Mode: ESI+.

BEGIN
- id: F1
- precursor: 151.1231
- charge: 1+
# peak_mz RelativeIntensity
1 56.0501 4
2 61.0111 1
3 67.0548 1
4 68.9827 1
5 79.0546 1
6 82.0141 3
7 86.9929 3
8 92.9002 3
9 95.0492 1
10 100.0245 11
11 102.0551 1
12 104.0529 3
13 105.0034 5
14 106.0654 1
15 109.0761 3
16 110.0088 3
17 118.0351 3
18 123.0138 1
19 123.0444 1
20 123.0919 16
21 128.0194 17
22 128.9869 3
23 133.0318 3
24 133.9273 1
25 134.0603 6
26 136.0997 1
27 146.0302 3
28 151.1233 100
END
The ion is C9H15N2+. This scan alone may not settle the call. It comes off at 0.4 min.

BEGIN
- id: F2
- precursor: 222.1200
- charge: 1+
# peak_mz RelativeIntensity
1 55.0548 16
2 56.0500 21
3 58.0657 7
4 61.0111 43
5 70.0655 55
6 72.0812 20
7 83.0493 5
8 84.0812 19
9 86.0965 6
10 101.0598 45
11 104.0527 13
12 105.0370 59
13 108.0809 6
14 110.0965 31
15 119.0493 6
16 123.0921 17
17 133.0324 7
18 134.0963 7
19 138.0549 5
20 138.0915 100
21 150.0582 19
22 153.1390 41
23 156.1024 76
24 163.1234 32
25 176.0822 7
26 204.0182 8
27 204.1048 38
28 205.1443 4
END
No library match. No confident formula. Low-mass fragments fit 163.1234 C10H15N2+, 156.1024 C8H14NO2+, 153.1390 C9H17N2+, 138.0915 C8H12NO+, 123.0921 C7H11N2+, 110.0965 C7H12N+, 108.0809 C7H10N+, 101.0598 C5H9O2+, 86.0965 C5H12N+, 84.0812 C5H10N+, 83.0493 C5H7O+, 72.0812 C4H10N+, 70.0655 C4H8N+, 58.0657 C3H8N+, 56.0500 C3H6N+, 55.0548 C4H7+. Commonly read as 84.0812 (lysine or pipecolate immonium), 70.0655 (proline immonium), though other structures fit. It comes off at 0.4 min.

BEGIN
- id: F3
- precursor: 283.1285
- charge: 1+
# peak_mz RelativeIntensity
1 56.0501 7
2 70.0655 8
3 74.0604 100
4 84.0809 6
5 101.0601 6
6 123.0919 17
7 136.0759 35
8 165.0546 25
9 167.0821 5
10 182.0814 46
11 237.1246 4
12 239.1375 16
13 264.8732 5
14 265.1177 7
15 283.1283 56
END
Likely Thr-Tyr, CC(O)C(N)C(=O)NC(Cc1ccc(O)cc1)C(=O)O or a close isomer (C13H18N2O5, [M+H]+). It comes off at 0.4 min.
Chance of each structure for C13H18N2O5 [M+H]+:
- Thr-Tyr, CC(O)C(N)C(=O)NC(Cc1ccc(O)cc1)C(=O)O, p=0.73
- none of these, p=0.27
Peaks:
- 56.0501 C3H6N+
- 70.0655 C4H8N+
- 74.0604 C3H8NO+
- 84.0809 C5H10N+
- 101.0601 C5H9O2+
- 123.0919 C7H11N2+
- 136.0759 C8H10NO+
- 165.0546 C9H9O3+
- 167.0821 C8H11N2O2+
- 182.0814 C9H12NO3+
- 237.1246 C12H17N2O3+ loss of CH2O2
- 265.1177 C13H17N2O4+ loss of H2O
- 283.1283 C13H19N2O5+ (precursor)

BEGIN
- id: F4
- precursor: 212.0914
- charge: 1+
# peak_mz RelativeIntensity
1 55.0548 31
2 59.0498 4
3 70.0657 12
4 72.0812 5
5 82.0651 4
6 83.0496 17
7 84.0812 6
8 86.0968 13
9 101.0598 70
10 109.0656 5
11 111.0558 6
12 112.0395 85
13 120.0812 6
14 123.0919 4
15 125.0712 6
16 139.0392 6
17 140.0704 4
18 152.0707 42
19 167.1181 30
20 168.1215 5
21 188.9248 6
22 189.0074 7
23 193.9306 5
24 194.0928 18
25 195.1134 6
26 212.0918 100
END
C10H14NO4+; most likely C10H13NO4 as [M+H]+. No structure assigned. It comes off at 0.4 min.
Peaks:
- 55.0548 C4H7+
- 59.0498 C3H7O+
- 70.0657 C4H8N+
- 72.0812 C4H10N+
- 82.0651 C5H8N+
- 83.0496 C5H7O+
- 84.0812 C5H10N+
- 101.0598 C5H9O2+
- 109.0656 C7H9O+
- 112.0395 C5H6NO2+
- 120.0812 C8H10N+ loss of C2H4O4
- 139.0392 C7H7O3+ loss of C3H7NO
- 140.0704 C7H10NO2+ loss of C3H4O2
- 152.0707 C8H10NO2+ loss of C2H4O2
- 212.0918 C10H14NO4+ (precursor)

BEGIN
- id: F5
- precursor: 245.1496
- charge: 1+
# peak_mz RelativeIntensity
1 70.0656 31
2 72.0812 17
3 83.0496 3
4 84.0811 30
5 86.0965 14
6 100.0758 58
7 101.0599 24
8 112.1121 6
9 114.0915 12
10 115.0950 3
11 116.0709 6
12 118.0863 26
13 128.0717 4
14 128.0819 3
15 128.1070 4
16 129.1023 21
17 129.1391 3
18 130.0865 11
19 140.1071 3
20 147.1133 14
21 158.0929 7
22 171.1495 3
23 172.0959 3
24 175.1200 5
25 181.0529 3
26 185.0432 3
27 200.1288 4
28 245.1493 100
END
Tentative composition C11H21N2O4+. Another ion of the same compound would help confirm this. It comes off at 0.4 min.
Peaks:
- 70.0656 C4H8N+
- 72.0812 C4H10N+
- 83.0496 C5H7O+
- 84.0811 C5H10N+
- 86.0965 C5H12N+
- 100.0758 C5H10NO+
- 101.0599 C5H9O2+
- 112.1121 C7H14N+
- 114.0915 C6H12NO+
- 116.0709 C5H10NO2+
- 118.0863 C5H12NO2+
- 128.0717 C6H10NO2+
- 128.1070 C7H14NO+
- 129.1023 C6H13N2O+
- 129.1391 C7H17N2+
- 130.0865 C6H12NO2+
- 140.1071 C8H14NO+
- 147.1133 C6H15N2O2+ loss of C5H6O2
- 171.1495 C9H19N2O+ loss of C2H2O3
- 200.1288 C10H18NO3+ loss of CH3NO
- 245.1493 C11H21N2O4+ (precursor)

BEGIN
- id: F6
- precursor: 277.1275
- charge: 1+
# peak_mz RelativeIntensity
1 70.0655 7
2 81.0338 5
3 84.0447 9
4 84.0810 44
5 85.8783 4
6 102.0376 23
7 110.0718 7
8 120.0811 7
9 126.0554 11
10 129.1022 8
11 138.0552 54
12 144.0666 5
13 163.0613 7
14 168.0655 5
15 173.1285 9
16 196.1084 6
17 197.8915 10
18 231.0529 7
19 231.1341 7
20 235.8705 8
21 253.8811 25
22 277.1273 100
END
C11H18N4NaO3+; most likely C11H18N4O3 as [M+Na]+. No structure assigned. Likely class: Carboxylic acids and derivatives. Another ion of the same compound would help confirm this. It comes off at 0.5 min.
Peaks:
- 70.0655 C4H8N+
- 81.0338 C5H5O+
- 84.0447 C4H6NO+
- 84.0810 C5H10N+
- 110.0718 C5H8N3+
- 120.0811 C8H10N+
- 126.0554 C6H8NO2+
- 129.1022 C6H13N2O+
- 138.0552 C7H8NO2+
- 144.0666 C6H10NO3+
- 163.0613 C7H7N4O+
- 168.0655 C8H10NO3+
- 173.1285 C8H17N2O2+
- 196.1084 C9H14N3O2+ loss of C2H4NNaO
- 277.1273 C11H18N4NaO3+ (precursor)

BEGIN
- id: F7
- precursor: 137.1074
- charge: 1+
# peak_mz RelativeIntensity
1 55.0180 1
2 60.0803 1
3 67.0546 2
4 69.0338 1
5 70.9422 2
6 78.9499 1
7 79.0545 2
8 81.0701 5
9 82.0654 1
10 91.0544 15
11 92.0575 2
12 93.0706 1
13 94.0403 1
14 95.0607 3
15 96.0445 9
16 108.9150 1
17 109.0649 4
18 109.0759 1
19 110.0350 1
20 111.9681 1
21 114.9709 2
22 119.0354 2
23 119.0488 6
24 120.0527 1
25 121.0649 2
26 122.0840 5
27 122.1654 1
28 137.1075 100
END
C8H13N2+; most likely C8H12N2 as [M+H]+. No structure assigned. It comes off at 0.5 min.
Chance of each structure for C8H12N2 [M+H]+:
- 2-Isopropyl-5-methylpyrazine, Cc1cnc(C(C)C)cn1, p=0.06
- 2,6-Diethylpyrazine, CCc1cncc(CC)n1, p=0.03
- 2,5-diethylpyrazine, CCc1cnc(CC)cn1, p=0.03
- none of these, p=0.88
Peaks:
- 60.0803 C3H10N+ loss of C5H3N
- 67.0546 C5H7+ loss of C3H6N2
- 79.0545 C6H7+ loss of C2H6N2
- 81.0701 C6H9+ loss of C2H4N2
- 82.0654 C5H8N+ loss of C3H5N
- 91.0544 C7H7+ loss of CH6N2
- 93.0706 C7H9+ loss of CH4N2
- 95.0607 C5H7N2+ loss of C3H6
- 109.0759 C6H9N2+ loss of C2H4
- 122.0840 C7H10N2+•
- 137.1075 C8H13N2+ (precursor)

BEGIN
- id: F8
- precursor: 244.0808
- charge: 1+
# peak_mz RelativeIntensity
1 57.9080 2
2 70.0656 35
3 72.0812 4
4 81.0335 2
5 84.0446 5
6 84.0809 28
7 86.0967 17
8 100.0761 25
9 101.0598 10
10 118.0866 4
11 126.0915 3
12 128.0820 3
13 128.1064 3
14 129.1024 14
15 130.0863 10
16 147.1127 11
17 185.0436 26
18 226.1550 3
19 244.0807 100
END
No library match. No confident formula. Low-mass fragments fit 130.0863 C6H12NO2+, 128.0820 C5H10N3O+, 126.0915 C7H12NO+, 118.0866 C5H12NO2+, 101.0598 C5H9O2+, 100.0761 C5H10NO+, 86.0967 C5H12N+, 84.0809 C5H10N+, 84.0446 C4H6NO+, 81.0335 C5H5O+, 72.0812 C4H10N+, 70.0656 C4H8N+. Commonly read as 86.0967 (leucine or isoleucine immonium), 84.0809 (lysine or pipecolate immonium), 84.0446 (glutamate or glutamine fragment), though other structures fit. It comes off at 0.5 min.

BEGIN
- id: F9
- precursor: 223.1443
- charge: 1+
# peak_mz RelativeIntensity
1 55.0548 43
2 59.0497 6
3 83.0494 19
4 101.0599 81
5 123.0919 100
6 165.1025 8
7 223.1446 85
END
Tentative composition C12H19N2O2+. It comes off at 0.5 min.
Peaks:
- 55.0548 C4H7+
- 59.0497 C3H7O+
- 83.0494 C5H7O+
- 101.0599 C5H9O2+
- 123.0919 C7H11N2+
- 165.1025 C9H13N2O+ loss of C3H6O
- 223.1446 C12H19N2O2+ (precursor)

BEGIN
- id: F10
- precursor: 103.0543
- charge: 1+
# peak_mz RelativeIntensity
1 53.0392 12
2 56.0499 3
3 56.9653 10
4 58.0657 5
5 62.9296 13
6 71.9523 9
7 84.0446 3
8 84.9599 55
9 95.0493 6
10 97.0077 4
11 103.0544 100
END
The ion is C8H7+. This scan alone may not settle the call. It comes off at 0.5 min.

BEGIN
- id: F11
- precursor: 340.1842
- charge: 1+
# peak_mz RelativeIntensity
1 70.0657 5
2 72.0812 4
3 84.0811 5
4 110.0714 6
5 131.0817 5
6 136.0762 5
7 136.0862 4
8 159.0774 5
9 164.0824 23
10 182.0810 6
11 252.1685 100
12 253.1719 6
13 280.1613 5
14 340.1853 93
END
C14H27N3NaO5+; most likely C14H27N3O5 as [M+Na]+. No structure assigned. Another ion of the same compound would help confirm this. It comes off at 0.5 min.
Peaks:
- 70.0657 C4H8N+
- 72.0812 C4H10N+
- 84.0811 C5H10N+
- 110.0714 C5H8N3+
- 131.0817 C5H11N2O2+
- 136.0762 C8H10NO+
- 164.0824 C8H10N3O+
- 182.0810 C9H12NO3+
- 252.1685 C11H23N3NaO2+ loss of C3H4O3
- 340.1853 C14H27N3NaO5+ (precursor)

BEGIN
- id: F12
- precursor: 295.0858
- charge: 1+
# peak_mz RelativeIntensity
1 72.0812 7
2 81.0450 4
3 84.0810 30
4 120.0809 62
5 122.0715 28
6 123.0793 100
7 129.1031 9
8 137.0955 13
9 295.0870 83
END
C12H15N4O3S+; most likely C12H14N4O3S as [M+H]+. No structure assigned. It comes off at 0.5 min.
Chance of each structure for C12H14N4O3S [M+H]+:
- Cc1ncc(Cn2c(C)c(CC(=O)O)sc2=O)c(N)n1 (in silico), p=0.13
- none of these, p=0.87
Peaks:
- 72.0812 C4H10N+
- 81.0450 C4H5N2+
- 84.0810 C5H10N+
- 120.0809 C8H10N+
- 122.0715 C6H8N3+
- 123.0793 C6H9N3+•
- 137.0955 C9H13O+
- 295.0870 C12H15N4O3S+ (precursor)

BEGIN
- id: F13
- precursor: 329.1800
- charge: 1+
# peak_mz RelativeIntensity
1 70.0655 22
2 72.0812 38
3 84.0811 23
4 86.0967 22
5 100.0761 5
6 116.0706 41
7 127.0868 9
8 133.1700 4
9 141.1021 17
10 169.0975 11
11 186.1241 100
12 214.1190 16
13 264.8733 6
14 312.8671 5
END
Tentatively Asn-Val-Pro, CC(C)C(NC(=O)C(N)CC(N)=O)C(=O)N1CCCC1C(=O)O or a related isomer (C14H24N4O5, [M+H]+). It comes off at 0.5 min.
Chance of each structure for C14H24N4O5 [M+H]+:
- Asn-Val-Pro, CC(C)C(NC(=O)C(N)CC(N)=O)C(=O)N1CCCC1C(=O)O, p=0.59
- none of these, p=0.41
Peaks:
- 70.0655 C4H8N+
- 72.0812 C4H10N+
- 84.0811 C5H10N+
- 86.0967 C5H12N+
- 100.0761 C5H10NO+
- 116.0706 C5H10NO2+
- 127.0868 C6H11N2O+
- 141.1021 C7H13N2O+
- 169.0975 C8H13N2O2+
- 186.1241 C8H16N3O2+
- 214.1190 C9H16N3O3+

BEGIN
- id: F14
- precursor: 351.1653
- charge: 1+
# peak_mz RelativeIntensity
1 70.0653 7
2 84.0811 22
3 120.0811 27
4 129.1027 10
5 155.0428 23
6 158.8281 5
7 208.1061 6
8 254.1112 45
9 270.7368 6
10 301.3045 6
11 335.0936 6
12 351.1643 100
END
Tentatively Asn-Val-Pro, CC(C)C(NC(=O)C(N)CC(N)=O)C(=O)N1CCCC1C(=O)O or a related isomer (C14H24N4O5, [M+Na]+). It comes off at 0.5 min.
Chance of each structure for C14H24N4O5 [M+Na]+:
- Asn-Val-Pro, CC(C)C(NC(=O)C(N)CC(N)=O)C(=O)N1CCCC1C(=O)O, p=0.58
- none of these, p=0.42
Peaks:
- 70.0653 C4H8N+
- 84.0811 C5H10N+
- 120.0811 C8H10N+
- 129.1027 C6H13N2O+
- 155.0428 C4H8N2NaO3+
- 208.1061 C8H15N3NaO2+
- 254.1112 C9H17N3NaO4+ loss of C5H7NO
- 351.1643 C14H24N4NaO5+ (precursor)

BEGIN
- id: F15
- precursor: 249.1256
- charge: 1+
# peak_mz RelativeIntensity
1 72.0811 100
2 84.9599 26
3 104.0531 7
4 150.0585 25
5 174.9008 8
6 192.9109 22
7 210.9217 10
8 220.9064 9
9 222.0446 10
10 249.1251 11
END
Tentatively CSCCC(NC(=O)C(N)C(C)C)C(=O)O or a related isomer (C10H20N2O3S, [M+H]+). Likely class: Carboxylic acids and derivatives. It comes off at 0.5 min.
Chance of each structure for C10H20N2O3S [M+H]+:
- CSCCC(NC(=O)C(N)C(C)C)C(=O)O, p=0.49
- none of these, p=0.51
Peaks:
- 72.0811 C4H10N+
- 104.0531 C4H10NS+
- 150.0585 C5H12NO2S+ loss of C5H9NO
- 249.1251 C10H21N2O3S+ (precursor)

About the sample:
Organism or sample type: Rattus norvegicus
Mass spectrometer: Q Exactive
Preparation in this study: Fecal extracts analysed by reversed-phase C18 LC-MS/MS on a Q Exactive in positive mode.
Sample metadata: treatment: control diet; material: feces; setting: chronic disruption of rhythms
Study: ONR Primary - Rat - fecal
MassIVE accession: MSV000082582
